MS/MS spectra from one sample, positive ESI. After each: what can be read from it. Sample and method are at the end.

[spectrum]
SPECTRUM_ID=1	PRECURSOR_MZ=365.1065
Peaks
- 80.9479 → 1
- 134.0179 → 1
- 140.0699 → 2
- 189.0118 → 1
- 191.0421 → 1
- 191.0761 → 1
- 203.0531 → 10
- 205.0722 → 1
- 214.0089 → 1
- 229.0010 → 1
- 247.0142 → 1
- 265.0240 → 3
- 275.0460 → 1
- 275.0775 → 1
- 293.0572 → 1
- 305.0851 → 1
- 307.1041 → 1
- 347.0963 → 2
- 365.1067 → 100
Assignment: Likely formula C12H22O11 ([M+Na]+, ion C12H22NaO11+). Retention 0.2 min.

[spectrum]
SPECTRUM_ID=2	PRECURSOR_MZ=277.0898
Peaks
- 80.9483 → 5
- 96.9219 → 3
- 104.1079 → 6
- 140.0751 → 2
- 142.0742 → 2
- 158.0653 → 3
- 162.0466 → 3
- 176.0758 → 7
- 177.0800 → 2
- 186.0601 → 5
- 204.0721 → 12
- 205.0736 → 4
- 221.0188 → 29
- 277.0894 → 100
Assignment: The ion is C9H18NaO8+. Another ion of the same compound would help confirm this. Retention 0.3 min.

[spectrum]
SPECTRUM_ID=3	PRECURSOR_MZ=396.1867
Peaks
- 110.0708 → 9
- 115.0410 → 7
- 120.0850 → 5
- 129.1027 → 13
- 131.0582 → 11
- 132.1026 → 5 <C6H14NO2+>
- 136.0689 → 12
- 143.1179 → 5
- 144.0657 → 7 <C6H10NO3+>
- 182.1169 → 22 <C10H16NO2+>
- 190.0704 → 8 <C7H12NO5+>
- 200.1282 → 100 <C10H18NO3+>
- 201.1310 → 11
- 218.1389 → 15 <C10H20NO4+>
- 228.1225 → 48 <C11H18NO4+>
- 229.1271 → 4
- 237.0617 → 5 <C8H13O8+>
- 246.1333 → 72 <C11H20NO5+>
- 247.1385 → 11
- 264.1379 → 5
- 288.1420 → 4
- 352.1789 → 5
Assignment: Likely formula C16H29NO10 ([M+H]+, ion C16H30NO10+). Estimated probability 0.77. Retention 0.4 min.

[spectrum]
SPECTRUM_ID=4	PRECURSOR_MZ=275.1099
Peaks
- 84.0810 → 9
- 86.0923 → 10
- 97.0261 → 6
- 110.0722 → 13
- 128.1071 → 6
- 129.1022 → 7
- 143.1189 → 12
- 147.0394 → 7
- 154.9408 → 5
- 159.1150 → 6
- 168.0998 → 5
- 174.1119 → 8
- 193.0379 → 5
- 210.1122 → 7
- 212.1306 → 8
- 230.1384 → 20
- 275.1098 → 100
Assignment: By mass alone: 84.0810 C5H10N+. Retention 0.5 min.

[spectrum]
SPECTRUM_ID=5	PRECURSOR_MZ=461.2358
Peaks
- 86.0970 → 9 <C5H12N+>
- 101.0708 → 10 <C4H9N2O+>
- 102.0569 → 5
- 115.0503 → 9 <C4H7N2O2+>
- 116.0683 → 4
- 128.1047 → 12
- 129.0663 → 4
- 129.1034 → 7
- 130.0493 → 36 <C5H8NO3+>
- 131.0529 → 6
- 132.0763 → 4 <C4H10N3O2+>
- 147.0760 → 71 <C5H11N2O3+>
- 148.0778 → 4
- 166.0758 → 7
- 170.0443 → 13 <C7H8NO4+>
- 171.1124 → 6 <C8H15N2O2+>
- 173.1277 → 100 <C8H17N2O2+>
- 174.1331 → 7
- 181.0956 → 4
- 187.0723 → 13
- 201.1229 → 14 <C9H17N2O3+>
- 204.0969 → 34
- 215.1126 → 4 <C8H15N4O3+>
- 258.1414 → 6 <C6H20N5O6+>
- 261.1201 → 25 <C9H17N4O5+>
- 262.1234 → 6
- 275.1105 → 9 <C8H15N6O5+>
- 461.2381 → 4 <C18H33N6O8+ precursor>
Assignment: Likely formula C18H32N6O8 ([M+H]+, ion C18H33N6O8+). This scan alone may not settle the call. Estimated probability 0.74. Retention 0.5 min.

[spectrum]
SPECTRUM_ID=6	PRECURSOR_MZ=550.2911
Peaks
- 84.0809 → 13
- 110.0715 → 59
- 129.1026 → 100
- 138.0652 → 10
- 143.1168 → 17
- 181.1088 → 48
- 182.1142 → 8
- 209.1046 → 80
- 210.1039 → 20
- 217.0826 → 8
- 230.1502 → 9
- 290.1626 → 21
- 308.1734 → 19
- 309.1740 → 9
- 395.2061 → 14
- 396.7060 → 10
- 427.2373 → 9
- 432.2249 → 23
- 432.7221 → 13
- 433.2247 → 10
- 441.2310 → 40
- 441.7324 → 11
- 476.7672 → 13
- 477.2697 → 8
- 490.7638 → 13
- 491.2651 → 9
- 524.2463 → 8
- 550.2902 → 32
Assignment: By mass alone: 84.0809 C5H10N+. Retention 0.8 min.

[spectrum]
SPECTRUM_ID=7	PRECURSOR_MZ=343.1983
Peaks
- 70.0642 → 7 <C4H8N+>
- 72.0822 → 7
- 86.0989 → 22
- 110.0720 → 10 <C5H8N3+>
- 116.0715 → 35 <C5H10NO2+>
- 125.0705 → 6 <C6H9N2O+>
- 129.1001 → 9
- 138.0894 → 8
- 141.1025 → 18 <C7H13N2O+>
- 155.1175 → 13 <C8H15N2O+>
- 171.0775 → 28 <C7H11N2O3+>
- 183.1129 → 32 <C9H15N2O2+>
- 184.1167 → 8
- 194.0279 → 5
- 195.0775 → 14 <C9H11N2O3+>
- 196.0299 → 5
- 196.0597 → 100 <C9H10NO4+>
- 197.0648 → 10
- 199.1066 → 7 <C9H15N2O3+>
- 200.1411 → 11
- 211.1092 → 11 <C10H15N2O3+>
- 212.1022 → 5 <C9H14N3O3+>
- 213.0867 → 23 <C9H13N2O4+>
- 228.1304 → 9
- 230.1144 → 14 <C9H16N3O4+>
- 298.1785 → 5
Assignment: [M+H]+ of C15H26N4O5; a weak lead is Leu-Asn-Pro, CC(C)CC(N)C(=O)NC(CC(N)=O)C(=O)N1CCCC1C(=O)O or something close to it. Estimated probability 0.52. Retention 0.8 min.
Ranked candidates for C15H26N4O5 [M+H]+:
Leu-Asn-Pro, CC(C)CC(N)C(=O)NC(CC(N)=O)C(=O)N1CCCC1C(=O)O (15%)
Ile-Asn-Pro, CCC(C)C(N)C(=O)NC(CC(N)=O)C(=O)N1CCCC1C(=O)O (7%)
something else (78%)

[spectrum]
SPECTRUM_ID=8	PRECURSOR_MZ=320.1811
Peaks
- 110.0695 → 5
- 112.0858 → 7
- 116.0714 → 21 <C5H10NO2+>
- 129.1005 → 10
- 136.9303 → 9
- 141.0986 → 5
- 143.0795 → 6
- 145.0287 → 48 <C9H5O2+>
- 154.9407 → 10
- 161.0910 → 7 <C6H13N2O3+>
- 172.9519 → 6
- 177.0543 → 100 <C10H9O3+>
- 178.0591 → 12
- 190.9585 → 6
- 211.1546 → 6
- 225.0974 → 6
- 228.9774 → 14
- 234.1087 → 7 <C8H16N3O5+ (loss of C5H10O)>
- 239.1439 → 7
- 246.9875 → 17
Assignment: Likely formula C13H25N3O6 ([M+H]+, ion C13H26N3O6+). This scan alone may not settle the call. Estimated probability 0.87. Retention 0.9 min.
Ranked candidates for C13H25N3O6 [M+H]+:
Ser-Thr-Ile, CCC(C)C(NC(=O)C(NC(=O)C(N)CO)C(C)O)C(=O)O (9%)
Ser-Thr-Leu, CC(C)CC(NC(=O)C(NC(=O)C(N)CO)C(C)O)C(=O)O (8%)
something else (83%)

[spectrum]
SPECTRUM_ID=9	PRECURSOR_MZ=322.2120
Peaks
- 70.0678 → 8
- 84.0818 → 4
- 110.0717 → 5 <C5H8N3+>
- 112.0924 → 4
- 116.0710 → 6 <C5H10NO2+>
- 129.1008 → 5
- 145.0279 → 26 <C9H5O2+>
- 146.0357 → 9 <C7H4N3O+>
- 149.0596 → 5 <C9H9O2+>
- 154.9396 → 3
- 172.9530 → 4
- 177.0046 → 3
- 177.0548 → 100 <C10H9O3+>
- 178.0563 → 13
- 190.9638 → 3
- 211.1541 → 3
- 213.1200 → 3
- 221.1223 → 3
- 228.9767 → 6
- 234.1138 → 3
- 246.9849 → 10
- 248.1192 → 5
- 305.1830 → 3
- 322.2091 → 4 <C17H28N3O3+ precursor>
Assignment: Tentatively COc1cc(C=CC(=O)NCCCCNCCCN)ccc1O (C17H27N3O3, [M+H]+). Estimated probability 0.54. Retention 0.9 min.
Ranked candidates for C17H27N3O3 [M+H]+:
COc1cc(C=CC(=O)NCCCCNCCCN)ccc1O (54%)
COc1cc(C=CC(=O)NCCCNCCCCN)ccc1O (in silico) (5%)
something else (41%)

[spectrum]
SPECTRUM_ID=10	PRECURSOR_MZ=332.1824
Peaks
- 70.0671 → 3
- 72.0822 → 9
- 86.0977 → 5
- 88.0381 → 3
- 116.0714 → 8 <C5H10NO2+>
- 127.0877 → 21 <C6H11N2O+>
- 129.1027 → 5 <C6H13N2O+>
- 130.0876 → 2
- 141.0124 → 6
- 141.1009 → 3
- 142.0859 → 33 <C7H12NO2+>
- 143.0874 → 5
- 149.0627 → 7
- 152.0689 → 4
- 159.0902 → 4
- 169.0976 → 8 <C8H13N2O2+>
- 170.0621 → 5
- 170.0831 → 5
- 171.0840 → 2
- 173.0885 → 2
- 187.1072 → 100 <C8H15N2O3+>
- 188.1120 → 9
- 215.0985 → 3
- 217.1190 → 4
- 239.0501 → 2
Assignment: [M+H]+ of C14H25N3O6; a weak lead is Asp-Val-Val, CC(C)C(NC(=O)C(NC(=O)C(N)CC(=O)O)C(C)C)C(=O)O or something close to it. Likely class: Polypeptides. Estimated probability 0.60. Retention 1.1 min.
Ranked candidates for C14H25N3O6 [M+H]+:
Asp-Val-Val, CC(C)C(NC(=O)C(NC(=O)C(N)CC(=O)O)C(C)C)C(=O)O (60%)
Val-Asp-Val, CC(C)C(N)C(=O)NC(CC(=O)O)C(=O)NC(C(=O)O)C(C)C (3%)
something else (37%)

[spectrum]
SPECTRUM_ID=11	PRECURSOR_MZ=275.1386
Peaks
- 98.0608 → 3
- 117.0567 → 2
- 117.0704 → 3
- 118.0646 → 26 <C8H8N+>
- 119.0698 → 3
- 130.0647 → 4 <C9H8N+>
- 132.0808 → 24 <C9H10N+>
- 133.0842 → 2
- 142.0632 → 5
- 143.0728 → 9
- 144.0808 → 28 <C10H10N+>
- 145.0839 → 2
- 146.0604 → 100 <C9H8NO+>
- 147.0651 → 9
- 155.0647 → 3
- 158.0853 → 19
- 170.0590 → 8 <C11H8NO+>
- 188.0709 → 35 <C11H10NO2+ (loss of C4H9NO)>
- 189.0735 → 5
- 211.1314 → 3
- 229.1333 → 2
Assignment: [M+H]+ of C15H18N2O3; a weak lead is 3-(1H-indol-3-yl)-2-(2-methylpropanamido)propanoic acid, CC(C)C(=O)NC(Cc1c[nH]c2ccccc12)C(=O)O or something close to it. Estimated probability 0.52. Retention 2.1 min.

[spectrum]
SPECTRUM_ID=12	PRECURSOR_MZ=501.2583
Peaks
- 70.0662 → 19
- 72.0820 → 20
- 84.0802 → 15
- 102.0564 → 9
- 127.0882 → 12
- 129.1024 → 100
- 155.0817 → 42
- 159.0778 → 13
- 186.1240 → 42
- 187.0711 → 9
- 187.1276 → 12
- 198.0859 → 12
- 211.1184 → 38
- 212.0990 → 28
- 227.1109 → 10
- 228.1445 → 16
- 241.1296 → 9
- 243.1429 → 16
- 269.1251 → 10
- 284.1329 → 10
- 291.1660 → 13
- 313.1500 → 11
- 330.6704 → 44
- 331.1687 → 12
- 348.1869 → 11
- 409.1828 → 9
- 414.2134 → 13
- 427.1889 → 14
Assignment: By mass alone: 84.0802 C5H10N+, 70.0662 C4H8N+. Retention 2.7 min.

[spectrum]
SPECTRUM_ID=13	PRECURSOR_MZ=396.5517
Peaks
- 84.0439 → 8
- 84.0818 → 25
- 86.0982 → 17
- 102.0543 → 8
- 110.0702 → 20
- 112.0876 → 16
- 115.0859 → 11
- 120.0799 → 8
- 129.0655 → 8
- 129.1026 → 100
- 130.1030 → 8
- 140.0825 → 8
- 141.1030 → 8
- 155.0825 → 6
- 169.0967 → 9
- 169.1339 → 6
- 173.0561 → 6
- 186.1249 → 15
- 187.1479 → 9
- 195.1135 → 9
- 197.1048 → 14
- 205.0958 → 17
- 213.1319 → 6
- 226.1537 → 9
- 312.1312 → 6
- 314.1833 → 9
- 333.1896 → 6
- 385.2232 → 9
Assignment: By mass alone: 141.1030 C7H13N2O+, 129.1026 C6H13N2O+, 129.0655 C5H9N2O2+, 115.0859 C5H11N2O+, 102.0543 C4H8NO2+, 84.0818 C5H10N+, 84.0439 C4H6NO+. Retention 3.0 min.

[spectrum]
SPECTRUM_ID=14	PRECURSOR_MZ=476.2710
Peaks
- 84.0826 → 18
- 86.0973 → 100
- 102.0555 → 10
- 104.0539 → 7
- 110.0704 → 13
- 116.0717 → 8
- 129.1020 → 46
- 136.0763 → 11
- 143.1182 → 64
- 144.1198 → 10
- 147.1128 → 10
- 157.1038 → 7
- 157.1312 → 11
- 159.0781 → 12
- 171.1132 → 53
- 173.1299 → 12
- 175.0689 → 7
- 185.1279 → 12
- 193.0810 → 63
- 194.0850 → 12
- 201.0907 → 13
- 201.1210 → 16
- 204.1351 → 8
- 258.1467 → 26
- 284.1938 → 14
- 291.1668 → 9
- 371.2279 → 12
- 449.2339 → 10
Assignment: By mass alone: 136.0763 C8H10NO+, 116.0717 C5H10NO2+, 102.0555 C4H8NO2+, 86.0973 C5H12N+. Retention 3.0 min.

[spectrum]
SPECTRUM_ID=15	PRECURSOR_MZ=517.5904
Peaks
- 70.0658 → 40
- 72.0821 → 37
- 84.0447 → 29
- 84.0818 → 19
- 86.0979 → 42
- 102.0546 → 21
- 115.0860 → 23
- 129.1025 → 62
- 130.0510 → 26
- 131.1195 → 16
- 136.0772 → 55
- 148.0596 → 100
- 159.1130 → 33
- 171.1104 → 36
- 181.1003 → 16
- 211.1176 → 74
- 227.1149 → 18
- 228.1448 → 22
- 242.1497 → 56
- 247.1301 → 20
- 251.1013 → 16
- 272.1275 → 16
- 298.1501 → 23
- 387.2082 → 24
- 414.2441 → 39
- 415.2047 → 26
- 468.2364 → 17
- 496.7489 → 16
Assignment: By mass alone: 115.0860 C5H11N2O+, 102.0546 C4H8NO2+, 84.0818 C5H10N+, 84.0447 C4H6NO+, 70.0658 C4H8N+. Retention 3.0 min.

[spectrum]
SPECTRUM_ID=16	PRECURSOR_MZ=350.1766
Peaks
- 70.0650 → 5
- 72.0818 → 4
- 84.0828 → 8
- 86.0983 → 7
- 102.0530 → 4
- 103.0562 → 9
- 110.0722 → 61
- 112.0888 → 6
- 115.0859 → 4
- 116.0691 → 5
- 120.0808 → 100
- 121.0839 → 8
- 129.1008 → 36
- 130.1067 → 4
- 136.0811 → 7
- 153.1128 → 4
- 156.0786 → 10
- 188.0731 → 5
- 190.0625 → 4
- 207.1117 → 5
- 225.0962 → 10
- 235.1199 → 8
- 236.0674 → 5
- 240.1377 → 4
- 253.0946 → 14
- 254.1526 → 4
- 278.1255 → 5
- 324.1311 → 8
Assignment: By mass alone: 120.0808 C8H10N+, 70.0650 C4H8N+. Retention 3.1 min.

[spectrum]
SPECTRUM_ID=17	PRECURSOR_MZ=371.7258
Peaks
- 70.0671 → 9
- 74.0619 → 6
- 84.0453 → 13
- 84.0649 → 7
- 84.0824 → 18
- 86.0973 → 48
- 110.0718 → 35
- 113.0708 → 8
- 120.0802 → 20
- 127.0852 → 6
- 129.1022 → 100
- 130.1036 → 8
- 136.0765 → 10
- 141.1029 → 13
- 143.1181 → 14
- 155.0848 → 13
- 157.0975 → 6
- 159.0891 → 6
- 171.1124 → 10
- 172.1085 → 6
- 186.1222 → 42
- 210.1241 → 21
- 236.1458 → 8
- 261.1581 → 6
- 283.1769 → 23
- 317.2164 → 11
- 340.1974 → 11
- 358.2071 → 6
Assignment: By mass alone: 141.1029 C7H13N2O+, 136.0765 C8H10NO+, 120.0802 C8H10N+, 113.0708 C5H9N2O+, 86.0973 C5H12N+, 84.0453 C4H6NO+. Retention 3.2 min.

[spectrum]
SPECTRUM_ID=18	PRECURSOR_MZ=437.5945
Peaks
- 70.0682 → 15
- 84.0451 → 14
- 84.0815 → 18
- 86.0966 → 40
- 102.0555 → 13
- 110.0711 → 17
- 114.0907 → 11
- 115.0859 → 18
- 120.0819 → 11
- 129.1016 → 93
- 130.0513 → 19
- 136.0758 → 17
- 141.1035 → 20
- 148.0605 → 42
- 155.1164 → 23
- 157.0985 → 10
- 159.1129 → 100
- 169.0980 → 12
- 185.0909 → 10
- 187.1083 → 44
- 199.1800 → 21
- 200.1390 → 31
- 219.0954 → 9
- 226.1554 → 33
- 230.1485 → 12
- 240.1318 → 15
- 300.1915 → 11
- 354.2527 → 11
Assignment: By mass alone: 115.0859 C5H11N2O+, 102.0555 C4H8NO2+, 86.0966 C5H12N+, 84.0815 C5H10N+, 84.0451 C4H6NO+. Retention 3.3 min.

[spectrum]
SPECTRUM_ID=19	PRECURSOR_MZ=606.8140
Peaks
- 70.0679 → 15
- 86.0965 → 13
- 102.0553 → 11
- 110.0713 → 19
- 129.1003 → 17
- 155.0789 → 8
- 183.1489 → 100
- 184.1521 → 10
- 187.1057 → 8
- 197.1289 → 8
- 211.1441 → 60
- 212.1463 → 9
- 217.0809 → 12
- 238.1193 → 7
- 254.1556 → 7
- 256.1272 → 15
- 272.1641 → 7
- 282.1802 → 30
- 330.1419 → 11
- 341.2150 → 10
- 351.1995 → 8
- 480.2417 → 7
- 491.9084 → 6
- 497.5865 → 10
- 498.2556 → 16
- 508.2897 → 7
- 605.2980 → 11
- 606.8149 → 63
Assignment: By mass alone: 102.0553 C4H8NO2+, 86.0965 C5H12N+. Retention 3.3 min.

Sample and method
Source given for the study: food metagenome
Acquired on: maXis
Sample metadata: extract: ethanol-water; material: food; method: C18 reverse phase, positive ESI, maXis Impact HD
Title: GFOP - Food - Plate1-26;28
Keywords: Food, Global FoodOmics, GFOP, Beverage
Accession: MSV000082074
